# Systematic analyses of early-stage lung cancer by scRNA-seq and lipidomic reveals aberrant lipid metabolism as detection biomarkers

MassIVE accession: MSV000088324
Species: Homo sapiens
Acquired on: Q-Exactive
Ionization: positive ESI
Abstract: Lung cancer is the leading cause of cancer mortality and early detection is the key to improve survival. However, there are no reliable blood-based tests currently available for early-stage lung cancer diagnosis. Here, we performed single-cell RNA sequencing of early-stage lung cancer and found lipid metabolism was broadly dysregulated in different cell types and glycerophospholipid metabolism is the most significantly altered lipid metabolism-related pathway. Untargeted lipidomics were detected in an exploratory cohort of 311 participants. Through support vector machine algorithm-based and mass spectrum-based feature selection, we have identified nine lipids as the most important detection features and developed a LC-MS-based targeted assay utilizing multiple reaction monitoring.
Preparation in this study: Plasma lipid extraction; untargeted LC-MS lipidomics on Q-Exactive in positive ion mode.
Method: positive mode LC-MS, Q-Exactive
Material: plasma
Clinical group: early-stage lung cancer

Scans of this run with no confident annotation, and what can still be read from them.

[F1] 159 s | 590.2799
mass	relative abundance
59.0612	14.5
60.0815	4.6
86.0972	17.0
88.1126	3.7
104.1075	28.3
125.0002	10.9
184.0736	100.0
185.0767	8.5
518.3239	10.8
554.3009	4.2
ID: Ranked ion formulas (unconfirmed): C32H45KN3O3S+ (84% of fragment height). Top candidate: [M+K]+ of C32H45N3O3S. If C32H45KN3O3S+: assigned ions: 125.0002 C4H6KO2+, 104.1075 C5H14NO+, 86.0972 C5H12N+, 60.0815 C3H10N+, 59.0612 C2H7N2+. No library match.

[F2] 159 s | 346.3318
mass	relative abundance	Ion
59.0611	8.6
67.0550	6.7	C5H7+
71.0863	7.0	C5H11+
81.0706	10.2	C6H9+
88.0763	7.2	C4H10NO+
95.0862	7.7	C7H11+
132.1021	18.6	C6H14NO2+
150.1126	18.3	C6H16NO3+
279.2321	15.8
346.3318	100.0	C20H44NO3+ (precursor)
ID: Ion C20H44NO3+, likely [M]+ of C20H44NO3; structure open. Confidence 0.70.
Ranked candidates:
  tris(2-hydroxyethyl)-tetradecylazanium, CCCCCCCCCCCCCC[N+](CCO)(CCO)CCO as [M]+ (36%)
  2-[2-hydroxyethyl(2-tetradecoxyethyl)amino]ethanol, CCCCCCCCCCCCCCOCCN(CCO)CCO as [M+H]+ (5%)
  other (59%)

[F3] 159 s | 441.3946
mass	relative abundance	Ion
57.0707	21.8	C4H9+
59.0612	100.0
71.0863	27.5	C5H11+
85.1018	12.0	C6H13+
88.1127	14.5
91.9313	13.8
101.0602	22.9	C5H9O2+
111.0443	16.1	C6H7O2+
129.0550	25.2	C6H9O3+
147.0653	21.2	C6H11O4+
ID: Ion C27H53O4+, likely [M+H]+ of C27H52O4; structure open. Class: Fatty Acyls. Confidence 0.90.
Ranked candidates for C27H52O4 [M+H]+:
  CCCCCCCCCCCCCOC(=O)CCCCC(=O)OCCCCCCCC (in silico) (14%)
  other (86%)
